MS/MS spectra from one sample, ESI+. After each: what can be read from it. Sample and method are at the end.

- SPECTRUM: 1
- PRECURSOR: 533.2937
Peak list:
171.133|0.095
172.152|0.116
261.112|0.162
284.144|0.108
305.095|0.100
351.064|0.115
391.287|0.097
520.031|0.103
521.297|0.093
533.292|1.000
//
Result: Tentative composition C24H46NaO11+. Another ion of the same compound would help confirm this. It comes off at 4.9 min.

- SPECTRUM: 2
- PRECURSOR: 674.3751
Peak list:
85.028|0.248 [C4H5O2+]
127.038|0.303 [C6H7O3+]
145.049|0.622 [C6H9O4+]
163.060|1.000 [C6H11O5+]
171.138|0.840 [C10H19O2+]
172.139|0.335
325.115|0.391 [C12H21O10+]
663.883|0.369
672.387|0.289
674.375|0.682 [C33H56NO13+ (precursor)]
//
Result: Tentative composition C33H56NO13+. Confidence 0.59. It comes off at 4.9 min.
Possible structures for C33H52O13 [M+NH4]+ (probability): Carumbelloside I, CC(=O)C1CCC2(O)C3CC=C4CC(OC5OC(COC6OC(CO)C(O)C(O)C6O)C(O)C(O)C5O)CCC4(C)C3CCC12C, p=0.12; CC(=O)C1CCC2(O)C3CC=C4CC(OC5OC(CO)C(OC6OC(CO)C(O)C(O)C6O)C(O)C5O)CCC4(C)C3CCC12C, p=0.05; other, p=0.83

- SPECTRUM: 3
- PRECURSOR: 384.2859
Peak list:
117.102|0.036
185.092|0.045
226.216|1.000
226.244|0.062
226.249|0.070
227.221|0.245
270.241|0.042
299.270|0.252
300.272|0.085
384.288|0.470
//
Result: Formula candidates: C20H38N3O4+ (63% of fragment height). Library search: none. It comes off at 5.0 min.

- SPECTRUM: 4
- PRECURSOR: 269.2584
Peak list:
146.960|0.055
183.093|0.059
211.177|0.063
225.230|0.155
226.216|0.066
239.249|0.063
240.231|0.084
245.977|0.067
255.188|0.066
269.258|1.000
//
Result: Tentative composition C16H33N2O+. Another ion of the same compound would help confirm this. It comes off at 5.0 min.

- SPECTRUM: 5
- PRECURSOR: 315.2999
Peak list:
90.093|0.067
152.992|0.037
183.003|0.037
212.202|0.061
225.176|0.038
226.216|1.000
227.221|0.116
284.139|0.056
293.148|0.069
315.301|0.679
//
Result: Small ions: 90.093 C4H12NO+. Formula candidates: C18H39N2O2+ (34% of fragment height). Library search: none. It comes off at 5.0 min.

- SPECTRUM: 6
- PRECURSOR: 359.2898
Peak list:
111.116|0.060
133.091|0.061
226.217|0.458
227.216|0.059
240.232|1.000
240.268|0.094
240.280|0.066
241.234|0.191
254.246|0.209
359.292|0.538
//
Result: Small ions: 111.116 C8H15+. Formula candidates: C19H39N2O4+ (54% of fragment height). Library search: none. It comes off at 5.0 min.

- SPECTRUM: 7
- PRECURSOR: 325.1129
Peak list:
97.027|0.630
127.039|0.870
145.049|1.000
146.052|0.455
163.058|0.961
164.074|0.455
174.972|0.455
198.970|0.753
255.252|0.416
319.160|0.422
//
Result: Tentative composition C12H21O10+. Much of the strong signal is not assigned to this ion. It comes off at 5.1 min.

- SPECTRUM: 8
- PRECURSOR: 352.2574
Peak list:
172.144|0.023 [C8H18N3O+ loss of C9H17NaO2]
225.086|0.019
260.176|0.024
272.970|0.021
309.251|0.118 [C16H34N2NaO2+ loss of HNCO]
310.258|0.051
331.777|0.019
334.244|0.032 [C17H33N3NaO2+ loss of H2O]
337.231|0.019
352.259|1.000 [C17H35N3NaO3+ (precursor)]
//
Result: Tentative composition C17H35N3NaO3+. Another ion of the same compound would help confirm this. Confidence 0.79. It comes off at 5.1 min.

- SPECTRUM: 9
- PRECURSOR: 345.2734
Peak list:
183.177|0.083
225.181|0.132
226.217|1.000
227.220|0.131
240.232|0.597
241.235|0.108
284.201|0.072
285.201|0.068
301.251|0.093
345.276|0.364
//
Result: Formula candidates: C18H37N2O4+ (32% of fragment height). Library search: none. It comes off at 5.2 min.

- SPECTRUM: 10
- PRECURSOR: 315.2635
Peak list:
115.086|1.000 [C5H11N2O+]
116.071|0.483 [C5H10NO2+ loss of C12H25NO]
149.062|0.271
212.199|0.149 [C13H26NO+ loss of C4H9NO2]
226.217|0.620 [C14H28NO+ loss of C3H7NO2]
227.220|0.203
287.273|0.332
297.253|0.172 [C17H33N2O2+ loss of H2O]
313.288|0.167
315.264|0.612 [C17H35N2O3+ (precursor)]
//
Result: Tentative composition C17H35N2O3+. Confidence 0.60. It comes off at 5.2 min.
Possible structures for C17H34N2O3 [M+H]+ (probability): 2-amino-5-(dodecanoylamino)pentanoic acid, CCCCCCCCCCCC(=O)NCCCC(N)C(=O)O, p=0.18; Ornithine-C12:0, CCCCCCCCCCCC(=O)NC(CCCN)C(=O)O, p=0.12; other, p=0.70

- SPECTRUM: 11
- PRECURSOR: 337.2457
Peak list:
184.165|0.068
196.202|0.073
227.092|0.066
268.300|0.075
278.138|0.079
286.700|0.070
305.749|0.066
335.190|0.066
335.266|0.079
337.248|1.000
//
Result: Tentative composition C17H34N2NaO3+. Another ion of the same compound would help confirm this. It comes off at 5.3 min.

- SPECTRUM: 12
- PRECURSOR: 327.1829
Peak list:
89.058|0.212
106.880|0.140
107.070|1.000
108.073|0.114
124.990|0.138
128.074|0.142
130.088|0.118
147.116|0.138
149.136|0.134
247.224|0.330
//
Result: Mass differences fit SO3 to 247.224. Small ions: 107.070 C4H11O3+, 89.058 C4H9O2+. Often a marker: 89.058 (polyethylene glycol unit); isomers are possible. No confident formula. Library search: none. It comes off at 5.3 min.

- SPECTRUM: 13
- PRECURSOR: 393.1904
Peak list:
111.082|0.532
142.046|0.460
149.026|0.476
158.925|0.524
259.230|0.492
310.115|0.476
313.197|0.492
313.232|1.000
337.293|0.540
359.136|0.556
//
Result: Tentative composition C16H34NaO7S+. Another ion of the same compound would help confirm this. Much of the strong signal is not assigned to this ion. It comes off at 5.3 min.

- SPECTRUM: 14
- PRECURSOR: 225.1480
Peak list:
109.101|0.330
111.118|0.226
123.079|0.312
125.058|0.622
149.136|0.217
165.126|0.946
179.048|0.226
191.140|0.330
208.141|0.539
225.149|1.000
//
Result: Tentative composition C13H21O3+. Much of the strong signal is not assigned to this ion. It comes off at 5.4 min.

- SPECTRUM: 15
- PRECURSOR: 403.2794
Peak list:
113.963|0.122
211.936|0.085
213.968|0.075
226.214|0.089 [C14H28NO+ loss of C6H11NO5]
227.202|0.070 [C14H27O2+ loss of C6H12N2O4]
270.243|1.000 [C16H32NO2+ loss of C4H7NO4]
271.245|0.226
341.125|0.086
401.294|0.090
403.276|0.146 [C20H39N2O6+ (precursor)]
//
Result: [M+H]+ of C20H38N2O6; a weak lead is CCCCCCCCCCCC(=O)N(CCO)CCN(CC(=O)O)CC(=O)O or something close to it. Confidence 0.68. It comes off at 5.6 min.
Possible structures for C20H38N2O6 [M+H]+ (probability): CCCCCCCCCCCC(=O)N(CCO)CCN(CC(=O)O)CC(=O)O, p=0.68; other, p=0.32

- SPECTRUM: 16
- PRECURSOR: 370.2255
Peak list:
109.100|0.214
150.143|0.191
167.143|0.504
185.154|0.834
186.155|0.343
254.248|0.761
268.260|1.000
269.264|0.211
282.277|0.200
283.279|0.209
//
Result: No confident formula. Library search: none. It comes off at 5.7 min.

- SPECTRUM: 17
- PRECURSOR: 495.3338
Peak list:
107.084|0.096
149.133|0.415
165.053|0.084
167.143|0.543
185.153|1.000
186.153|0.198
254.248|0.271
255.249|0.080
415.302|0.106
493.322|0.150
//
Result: Small ions: 149.133 C11H17+. No confident formula. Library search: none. It comes off at 5.7 min.

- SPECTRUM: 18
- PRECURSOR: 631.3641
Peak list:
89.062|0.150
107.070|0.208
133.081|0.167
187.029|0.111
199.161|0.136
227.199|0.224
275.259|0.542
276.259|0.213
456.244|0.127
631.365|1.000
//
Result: Small ions: 107.070 C4H11O3+. No confident formula. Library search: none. It comes off at 5.8 min.

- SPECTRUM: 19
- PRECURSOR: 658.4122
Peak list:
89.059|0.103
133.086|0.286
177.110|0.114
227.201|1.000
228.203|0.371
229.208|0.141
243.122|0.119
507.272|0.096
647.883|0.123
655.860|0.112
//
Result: Small ions: 89.059 C4H9O2+. No confident formula. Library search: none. It comes off at 6.1 min.

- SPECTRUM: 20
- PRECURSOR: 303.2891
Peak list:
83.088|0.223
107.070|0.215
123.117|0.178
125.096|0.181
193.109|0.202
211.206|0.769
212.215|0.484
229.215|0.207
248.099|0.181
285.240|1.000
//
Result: Composition C18H39O3+; not identified further. A better scan would help confirm this. Much of the strong signal is not assigned to this ion. It comes off at 6.8 min.

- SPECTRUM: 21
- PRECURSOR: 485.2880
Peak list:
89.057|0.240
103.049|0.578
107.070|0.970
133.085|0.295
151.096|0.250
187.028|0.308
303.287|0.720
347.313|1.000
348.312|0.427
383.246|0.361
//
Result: Small ions: 107.070 C4H11O3+. No confident formula. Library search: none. It comes off at 6.8 min.

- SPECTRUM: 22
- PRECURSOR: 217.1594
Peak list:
91.061|0.105
95.086|0.130 [C7H11+ loss of C8H10O]
105.065|0.114
129.069|1.000 [C10H9+ loss of C5H12O]
131.087|0.103
143.094|0.130
147.037|0.107
147.080|0.190 [C10H11O+ loss of C5H10]
189.940|0.105
217.158|0.582 [C15H21O+ (precursor)]
//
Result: C15H21O+; most likely C15H20O as [M+H]+. No structure assigned. Confidence 0.87. It comes off at 6.9 min.
Possible structures for C15H20O [M+H]+ (probability): alpha-hexylcinnamaldehyde, CCCCCCC(C=O)=Cc1ccccc1, p=0.38; 1-[2-(2-methylpentan-2-yl)phenyl]prop-2-en-1-one, C=CC(=O)c1ccccc1C(C)(C)CCC, p=0.07; other, p=0.55

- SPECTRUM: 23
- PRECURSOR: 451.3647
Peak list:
89.059|1.000
113.132|0.288 [C8H17+]
127.145|0.168
133.085|0.799
177.113|0.397
257.249|0.312 [C16H33O2+ loss of C8H18O5]
283.175|0.358 [C12H27O7+ loss of C12H24]
369.296|0.178
407.341|0.152
451.364|0.781 [C24H51O7+ (precursor)]
//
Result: [M+H]+ of C24H50O7; a weak lead is Hexaethylene glycol monododecyl ether, CCCCCCCCCCCCOCCOCCOCCOCCOCCOCCO or something close to it. Likely class: Organooxygen compounds. Confidence 0.52. It comes off at 6.9 min.
Possible structures for C24H50O7 [M+H]+ (probability): Hexaethylene glycol monododecyl ether, CCCCCCCCCCCCOCCOCCOCCOCCOCCOCCO, p=0.27; other, p=0.73

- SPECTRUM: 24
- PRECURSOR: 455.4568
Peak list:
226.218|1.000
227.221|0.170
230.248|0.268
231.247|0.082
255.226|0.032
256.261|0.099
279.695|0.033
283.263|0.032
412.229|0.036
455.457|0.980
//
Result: Formula candidates: C28H59N2O2+ (46% of fragment height). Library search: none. It comes off at 7.6 min.

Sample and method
Source given for the study: Homo sapiens
Acquired on: maXis
Preparation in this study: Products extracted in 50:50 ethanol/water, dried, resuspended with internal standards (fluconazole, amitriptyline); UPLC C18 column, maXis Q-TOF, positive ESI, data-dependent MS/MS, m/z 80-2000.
Method: UPLC-Q-TOF maXis positive mode
Material: personal beauty product
Data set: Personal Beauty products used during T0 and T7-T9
